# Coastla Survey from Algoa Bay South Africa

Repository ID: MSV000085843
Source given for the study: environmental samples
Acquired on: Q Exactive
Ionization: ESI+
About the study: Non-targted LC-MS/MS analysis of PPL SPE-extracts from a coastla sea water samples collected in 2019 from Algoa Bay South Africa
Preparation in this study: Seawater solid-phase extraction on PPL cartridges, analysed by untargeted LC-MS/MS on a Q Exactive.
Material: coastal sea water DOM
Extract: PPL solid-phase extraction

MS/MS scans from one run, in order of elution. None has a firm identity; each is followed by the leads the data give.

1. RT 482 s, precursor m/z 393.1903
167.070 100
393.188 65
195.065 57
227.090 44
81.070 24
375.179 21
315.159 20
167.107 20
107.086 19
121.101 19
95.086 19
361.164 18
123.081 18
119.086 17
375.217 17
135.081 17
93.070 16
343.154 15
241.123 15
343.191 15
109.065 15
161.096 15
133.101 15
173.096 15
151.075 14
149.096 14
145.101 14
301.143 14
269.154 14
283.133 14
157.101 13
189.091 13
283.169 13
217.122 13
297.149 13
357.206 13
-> By mass alone: 151.075 C9H11O2+, 119.086 C9H11+, 109.065 C7H9O+, 107.086 C8H11+, 95.086 C7H11+, 93.070 C7H9+, 81.070 C6H9+. No formula scored well. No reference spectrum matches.

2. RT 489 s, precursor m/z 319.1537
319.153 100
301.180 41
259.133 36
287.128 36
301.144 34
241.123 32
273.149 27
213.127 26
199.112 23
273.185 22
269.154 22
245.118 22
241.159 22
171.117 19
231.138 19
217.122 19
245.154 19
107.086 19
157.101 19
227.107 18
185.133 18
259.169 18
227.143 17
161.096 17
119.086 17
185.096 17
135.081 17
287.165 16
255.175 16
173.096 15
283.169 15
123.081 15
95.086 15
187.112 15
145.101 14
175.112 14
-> Ion formula C18H23O5+; adduct and structure open. Estimated probability 0.95.
Peak assignments: 95.086 C7H11+ | 107.086 C8H11+ | 119.086 C9H11+ | 171.117 C13H15+ | 185.096 C13H13O+ | 185.133 C14H17+ | 199.112 C14H15O+ | 213.127 C15H17O+ | 217.122 C14H17O2+ | 227.107 C15H15O2+ | 227.143 C16H19O+ | 231.138 C15H19O2+ | 241.123 C16H17O2+ | 241.159 C17H21O+ | 245.118 C15H17O3+ | 245.154 C16H21O2+ | 259.133 C16H19O3+ | 273.149 C17H21O3+ | 287.128 C17H19O4+ | 301.144 C18H21O4+ | 319.153 precursor

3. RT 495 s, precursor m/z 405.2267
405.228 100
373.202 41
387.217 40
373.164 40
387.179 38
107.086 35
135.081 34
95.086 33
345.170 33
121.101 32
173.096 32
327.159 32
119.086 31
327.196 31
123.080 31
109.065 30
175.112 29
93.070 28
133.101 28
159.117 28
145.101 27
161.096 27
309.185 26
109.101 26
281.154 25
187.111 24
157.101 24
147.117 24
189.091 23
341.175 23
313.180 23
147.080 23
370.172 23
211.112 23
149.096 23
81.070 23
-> C23H33O6+; most likely C23H32O6 as [M+H]+. No structure assigned. Estimated probability 0.71.
Peak assignments: 81.070 C6H9+ | 93.070 C7H9+ | 95.086 C7H11+ | 107.086 C8H11+ | 109.065 C7H9O+ | 109.101 C8H13+ | 119.086 C9H11+ | 147.080 C10H11O+ | 147.117 C11H15+ | 189.091 C12H13O2+ | 211.112 C15H15O+ | 309.185 C21H25O2+ | 313.180 C20H25O3+ | 327.159 C20H23O4+ | 327.196 C21H27O3+ | 341.175 C21H25O4+ | 345.170 C20H25O5+ | 373.202 C22H29O5+ | 387.217 C23H31O5+ | 405.228 precursor

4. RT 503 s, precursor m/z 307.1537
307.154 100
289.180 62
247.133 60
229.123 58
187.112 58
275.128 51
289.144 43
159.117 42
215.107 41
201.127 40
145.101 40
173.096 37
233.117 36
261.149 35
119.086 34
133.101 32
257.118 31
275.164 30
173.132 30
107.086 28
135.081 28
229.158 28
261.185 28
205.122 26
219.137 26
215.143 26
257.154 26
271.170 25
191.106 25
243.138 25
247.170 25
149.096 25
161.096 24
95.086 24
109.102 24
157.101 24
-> Ion formula C17H23O5+; adduct and structure open. Estimated probability 1.00.
Peak assignments: 95.086 C7H11+ | 107.086 C8H11+ | 109.102 C8H13+ | 119.086 C9H11+ | 173.132 C13H17+ | 191.106 C12H15O2+ | 201.127 C14H17O+ | 205.122 C13H17O2+ | 215.107 C14H15O2+ | 215.143 C15H19O+ | 219.137 C14H19O2+ | 229.123 C15H17O2+ | 233.117 C14H17O3+ | 243.138 C16H19O2+ | 247.133 C15H19O3+ | 257.118 C16H17O3+ | 261.149 C16H21O3+ | 275.128 C16H19O4+ | 289.144 C17H21O4+ | 307.154 precursor

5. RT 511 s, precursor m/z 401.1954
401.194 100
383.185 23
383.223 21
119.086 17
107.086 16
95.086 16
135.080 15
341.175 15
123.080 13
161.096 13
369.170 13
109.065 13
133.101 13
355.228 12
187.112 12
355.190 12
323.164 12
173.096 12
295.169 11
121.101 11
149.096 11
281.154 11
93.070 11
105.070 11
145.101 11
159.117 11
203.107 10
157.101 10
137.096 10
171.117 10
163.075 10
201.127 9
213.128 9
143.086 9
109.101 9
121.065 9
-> Ion formula C23H29O6+; adduct and structure open. Estimated probability 0.99.
Peak assignments: 93.070 C7H9+ | 95.086 C7H11+ | 105.070 C8H9+ | 107.086 C8H11+ | 109.065 C7H9O+ | 109.101 C8H13+ | 119.086 C9H11+ | 121.065 C8H9O+ | 137.096 C9H13O+ | 143.086 C11H11+ | 163.075 C10H11O2+ | 171.117 C13H15+ | 201.127 C14H17O+ | 203.107 C13H15O2+ | 213.128 C15H17O+ | 281.154 C19H21O2+ | 295.169 C20H23O2+ | 323.164 C21H23O3+ | 341.175 C21H25O4+ | 355.190 C22H27O4+ | 369.170 C22H25O5+ | 401.194 precursor

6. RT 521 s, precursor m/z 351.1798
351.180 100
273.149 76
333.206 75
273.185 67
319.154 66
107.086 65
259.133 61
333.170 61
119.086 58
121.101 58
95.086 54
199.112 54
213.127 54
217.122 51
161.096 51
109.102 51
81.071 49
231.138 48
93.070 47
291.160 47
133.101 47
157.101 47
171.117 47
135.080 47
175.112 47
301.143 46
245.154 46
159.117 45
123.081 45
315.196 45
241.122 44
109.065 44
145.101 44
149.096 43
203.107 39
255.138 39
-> C19H27O6+; most likely C19H26O6 as [M+H]+. No structure assigned. Estimated probability 0.88.
Peak assignments: 81.071 C6H9+ | 93.070 C7H9+ | 95.086 C7H11+ | 107.086 C8H11+ | 109.065 C7H9O+ | 109.102 C8H13+ | 119.086 C9H11+ | 171.117 C13H15+ | 199.112 C14H15O+ | 203.107 C13H15O2+ | 213.127 C15H17O+ | 217.122 C14H17O2+ | 231.138 C15H19O2+ | 241.122 C16H17O2+ | 245.154 C16H21O2+ | 255.138 C17H19O2+ | 259.133 C16H19O3+ | 273.149 C17H21O3+ | 273.185 C18H25O2+ | 291.160 C17H23O4+ | 301.143 C18H21O4+ | 319.154 C18H23O5+ | 333.170 C19H25O5+ | 351.180 precursor

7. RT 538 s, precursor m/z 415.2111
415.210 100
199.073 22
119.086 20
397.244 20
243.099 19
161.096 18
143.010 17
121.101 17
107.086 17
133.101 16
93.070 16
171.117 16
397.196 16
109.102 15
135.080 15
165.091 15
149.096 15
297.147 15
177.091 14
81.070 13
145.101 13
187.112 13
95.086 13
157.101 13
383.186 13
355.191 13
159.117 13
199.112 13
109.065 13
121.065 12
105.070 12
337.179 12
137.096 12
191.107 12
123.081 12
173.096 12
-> Best ion formula, uncertain: C24H31O6+. Estimated probability 0.86.
Peak assignments: 81.070 C6H9+ | 93.070 C7H9+ | 95.086 C7H11+ | 105.070 C8H9+ | 107.086 C8H11+ | 109.065 C7H9O+ | 109.102 C8H13+ | 119.086 C9H11+ | 121.065 C8H9O+ | 137.096 C9H13O+ | 165.091 C10H13O2+ | 171.117 C13H15+ | 177.091 C11H13O2+ | 191.107 C12H15O2+ | 199.112 C14H15O+ | 355.191 C22H27O4+ | 383.186 C23H27O5+ | 415.210 precursor

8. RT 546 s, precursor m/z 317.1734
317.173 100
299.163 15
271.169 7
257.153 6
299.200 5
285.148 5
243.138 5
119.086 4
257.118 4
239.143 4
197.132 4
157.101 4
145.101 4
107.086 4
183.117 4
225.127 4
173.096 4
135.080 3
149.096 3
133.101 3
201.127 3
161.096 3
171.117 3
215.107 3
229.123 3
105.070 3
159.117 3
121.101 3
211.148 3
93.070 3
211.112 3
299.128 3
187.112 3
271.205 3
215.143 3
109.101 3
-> Precursor loses H2O to 299.163, CH4O to 285.148, CH2O2 to 271.169, C2H4O2 to 257.153. By mass alone: 171.117 C13H15+, 119.086 C9H11+, 109.101 C8H13+, 107.086 C8H11+, 105.070 C8H9+, 93.070 C7H9+. No formula scored well. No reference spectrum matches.

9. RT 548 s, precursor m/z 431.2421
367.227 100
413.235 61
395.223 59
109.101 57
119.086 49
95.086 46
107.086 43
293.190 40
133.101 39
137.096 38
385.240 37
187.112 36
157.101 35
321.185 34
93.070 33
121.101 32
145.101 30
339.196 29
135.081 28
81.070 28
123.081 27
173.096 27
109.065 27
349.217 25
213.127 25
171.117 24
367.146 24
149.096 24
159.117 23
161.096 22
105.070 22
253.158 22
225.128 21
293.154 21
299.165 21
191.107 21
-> C25H35O6+; most likely C25H34O6 as [M+H]+. No structure assigned. Estimated probability 0.78.
Peak assignments: 81.070 C6H9+ | 93.070 C7H9+ | 95.086 C7H11+ | 105.070 C8H9+ | 107.086 C8H11+ | 109.065 C7H9O+ | 109.101 C8H13+ | 119.086 C9H11+ | 137.096 C9H13O+ | 171.117 C13H15+ | 191.107 C12H15O2+ | 213.127 C15H17O+ | 225.128 C16H17O+ | 253.158 C18H21O+ | 293.190 C21H25O+ | 299.165 C19H23O3+ | 321.185 C22H25O2+ | 339.196 C22H27O3+ | 349.217 C24H29O2+ | 367.227 C24H31O3+ | 395.223 C25H31O4+

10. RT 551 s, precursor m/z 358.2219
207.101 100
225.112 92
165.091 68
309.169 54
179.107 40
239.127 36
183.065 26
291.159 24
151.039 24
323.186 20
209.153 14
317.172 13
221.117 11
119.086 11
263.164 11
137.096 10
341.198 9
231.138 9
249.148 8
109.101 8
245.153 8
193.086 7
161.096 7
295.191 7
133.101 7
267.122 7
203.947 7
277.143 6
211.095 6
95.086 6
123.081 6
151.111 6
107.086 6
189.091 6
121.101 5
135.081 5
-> C18H32NO6+; most likely C18H28O6 as [M+NH4]+. No structure assigned. Estimated probability 0.99.
Peak assignments: 95.086 C7H11+ | 107.086 C8H11+ | 109.101 C8H13+ | 119.086 C9H11+ | 137.096 C9H13O+ | 151.039 C8H7O3+ | 151.111 C10H15O+ | 165.091 C10H13O2+ | 179.107 C11H15O2+ | 183.065 C9H11O4+ | 189.091 C12H13O2+ | 193.086 C11H13O3+ | 209.153 C13H21O2+ | 225.112 C12H17O4+ | 231.138 C15H19O2+ | 239.127 C13H19O4+ | 245.153 C16H21O2+ | 249.148 C15H21O3+ | 263.164 C16H23O3+ | 277.143 C16H21O4+ | 291.159 C17H23O4+ | 295.191 C17H27O4+ | 309.169 C17H25O5+ | 323.186 C18H27O5+

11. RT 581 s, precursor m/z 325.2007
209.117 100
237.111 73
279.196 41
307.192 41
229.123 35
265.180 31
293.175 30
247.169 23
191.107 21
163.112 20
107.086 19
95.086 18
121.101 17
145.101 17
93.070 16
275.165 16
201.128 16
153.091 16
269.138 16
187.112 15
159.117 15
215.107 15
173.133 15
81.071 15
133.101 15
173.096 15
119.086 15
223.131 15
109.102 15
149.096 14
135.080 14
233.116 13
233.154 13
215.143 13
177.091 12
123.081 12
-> C18H29O5+; most likely C18H28O5 as [M+H]+. No structure assigned. Estimated probability 0.81.
Peak assignments: 81.071 C6H9+ | 93.070 C7H9+ | 95.086 C7H11+ | 107.086 C8H11+ | 109.102 C8H13+ | 119.086 C9H11+ | 153.091 C9H13O2+ | 163.112 C11H15O+ | 173.133 C13H17+ | 177.091 C11H13O2+ | 191.107 C12H15O2+ | 209.117 C12H17O3+ | 215.143 C15H19O+ | 229.123 C15H17O2+ | 233.154 C15H21O2+ | 247.169 C16H23O2+ | 265.180 C16H25O3+ | 269.138 C14H21O5+ | 275.165 C17H23O3+ | 279.196 C17H27O3+ | 293.175 C17H25O4+

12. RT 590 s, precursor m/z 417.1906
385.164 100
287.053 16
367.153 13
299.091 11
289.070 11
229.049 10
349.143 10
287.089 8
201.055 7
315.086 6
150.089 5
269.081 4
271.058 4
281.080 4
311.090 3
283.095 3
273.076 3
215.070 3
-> C23H29O7+; most likely C23H28O7 as [M+H]+. No structure assigned. Estimated probability 0.84.
Peak assignments: 201.055 C12H9O3+ | 229.049 C13H9O4+ | 269.081 C16H13O4+ | 289.070 C15H13O6+ | 299.091 C17H15O5+ | 315.086 C17H15O6+ | 349.143 C22H21O4+ | 385.164 C22H25O6+

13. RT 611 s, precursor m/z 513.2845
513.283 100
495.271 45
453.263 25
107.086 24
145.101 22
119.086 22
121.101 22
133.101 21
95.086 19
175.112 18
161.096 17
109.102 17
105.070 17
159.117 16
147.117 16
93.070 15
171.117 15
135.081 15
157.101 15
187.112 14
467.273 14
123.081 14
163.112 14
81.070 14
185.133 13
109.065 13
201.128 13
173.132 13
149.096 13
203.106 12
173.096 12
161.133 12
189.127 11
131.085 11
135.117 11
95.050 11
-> Ion formula C30H41O7+; adduct and structure open. Estimated probability 0.97.
Peak assignments: 81.070 C6H9+ | 93.070 C7H9+ | 95.050 C6H7O+ | 95.086 C7H11+ | 105.070 C8H9+ | 107.086 C8H11+ | 109.065 C7H9O+ | 109.102 C8H13+ | 119.086 C9H11+ | 131.085 C10H11+ | 135.117 C10H15+ | 147.117 C11H15+ | 161.133 C12H17+ | 163.112 C11H15O+ | 171.117 C13H15+ | 173.132 C13H17+ | 185.133 C14H17+ | 189.127 C13H17O+ | 201.128 C14H17O+ | 203.106 C13H15O2+ | 453.263 C28H37O5+ | 513.283 precursor

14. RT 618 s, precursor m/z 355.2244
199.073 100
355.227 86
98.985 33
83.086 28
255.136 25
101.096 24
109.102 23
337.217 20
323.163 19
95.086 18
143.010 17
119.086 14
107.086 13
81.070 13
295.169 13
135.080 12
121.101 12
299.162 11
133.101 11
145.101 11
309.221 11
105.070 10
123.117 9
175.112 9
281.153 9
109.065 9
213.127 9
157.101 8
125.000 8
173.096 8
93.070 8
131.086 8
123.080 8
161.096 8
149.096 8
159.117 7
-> Best ion formula, uncertain: C23H31O3+. Estimated probability 0.61.
Peak assignments: 81.070 C6H9+ | 83.086 C6H11+ | 93.070 C7H9+ | 95.086 C7H11+ | 101.096 C6H13O+ | 105.070 C8H9+ | 107.086 C8H11+ | 109.065 C7H9O+ | 109.102 C8H13+ | 119.086 C9H11+ | 123.117 C9H15+ | 131.086 C10H11+ | 213.127 C15H17O+ | 281.153 C19H21O2+ | 295.169 C20H23O2+ | 309.221 C22H29O+ | 337.217 C23H29O2+ | 355.227 precursor

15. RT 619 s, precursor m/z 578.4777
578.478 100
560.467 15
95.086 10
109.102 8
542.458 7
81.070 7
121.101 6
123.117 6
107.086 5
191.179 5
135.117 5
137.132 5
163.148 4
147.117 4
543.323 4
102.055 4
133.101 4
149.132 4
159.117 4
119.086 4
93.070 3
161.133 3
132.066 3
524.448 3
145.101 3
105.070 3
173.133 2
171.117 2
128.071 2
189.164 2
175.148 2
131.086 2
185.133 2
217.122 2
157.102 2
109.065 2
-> [M+H]+ of C35H63NO5; a weak lead is CC1(C)CCCC2(C)C1CCC1(C)C2CCC2C3(C)CCC(C(CO)CC(O)C(O)C(O)C(O)CN)C3CCC21C or something close to it. Estimated probability 0.51.
Peak assignments: 81.070 C6H9+ | 93.070 C7H9+ | 95.086 C7H11+ | 102.055 C4H8NO2+ | 105.070 C8H9+ | 107.086 C8H11+ | 109.065 C7H9O+ | 109.102 C8H13+ | 119.086 C9H11+ | 123.117 C9H15+ | 128.071 C6H10NO2+ | 131.086 C10H11+ | 132.066 C5H10NO3+ | 135.117 C10H15+ | 137.132 C10H17+ | 147.117 C11H15+ | 149.132 C11H17+ | 161.133 C12H17+ | 163.148 C12H19+ | 171.117 C13H15+ | 173.133 C13H17+ | 175.148 C13H19+ | 185.133 C14H17+ | 189.164 C14H21+ | 191.179 C14H23+ | 217.122 C14H17O2+ | 524.448 C35H58NO2+ | 542.458 C35H60NO3+ | 560.467 C35H62NO4+ | 578.478 precursor
Structure candidates for C35H63NO5 [M+H]+, most likely first: CC1(C)CCCC2(C)C1CCC1(C)C2CCC2C3(C)CCC(C(CO)CC(O)C(O)C(O)C(O)CN)C3CCC21C: 0.35 | 35-Amino-30,31,32,33,34-bacteriohopanepentol, CC(C(O)C(O)C(O)C(O)C(O)CN)C1CCC2(C)C1CCC1(C)C2CCC2C3(C)CCCC(C)(C)C3CCC21C: 0.08 | other: 0.57

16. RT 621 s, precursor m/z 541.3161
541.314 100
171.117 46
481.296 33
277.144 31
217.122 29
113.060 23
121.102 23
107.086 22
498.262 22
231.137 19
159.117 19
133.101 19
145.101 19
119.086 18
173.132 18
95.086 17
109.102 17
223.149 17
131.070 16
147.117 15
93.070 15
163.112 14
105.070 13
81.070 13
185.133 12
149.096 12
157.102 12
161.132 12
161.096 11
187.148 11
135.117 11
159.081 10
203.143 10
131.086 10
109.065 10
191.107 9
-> Best ion formula, uncertain: C32H45O7+. Estimated probability 0.86.
Peak assignments: 81.070 C6H9+ | 93.070 C7H9+ | 95.086 C7H11+ | 105.070 C8H9+ | 107.086 C8H11+ | 109.065 C7H9O+ | 109.102 C8H13+ | 113.060 C6H9O2+ | 119.086 C9H11+ | 131.070 C6H11O3+ | 131.086 C10H11+ | 135.117 C10H15+ | 147.117 C11H15+ | 159.081 C11H11O+ | 161.132 C12H17+ | 163.112 C11H15O+ | 171.117 C13H15+ | 173.132 C13H17+ | 185.133 C14H17+ | 187.148 C14H19+ | 191.107 C12H15O2+ | 203.143 C14H19O+ | 217.122 C14H17O2+ | 223.149 C17H19+ | 231.137 C15H19O2+ | 277.144 C16H21O4+ | 481.296 C30H41O5+ | 498.262 C29H38O7+• | 541.314 precursor
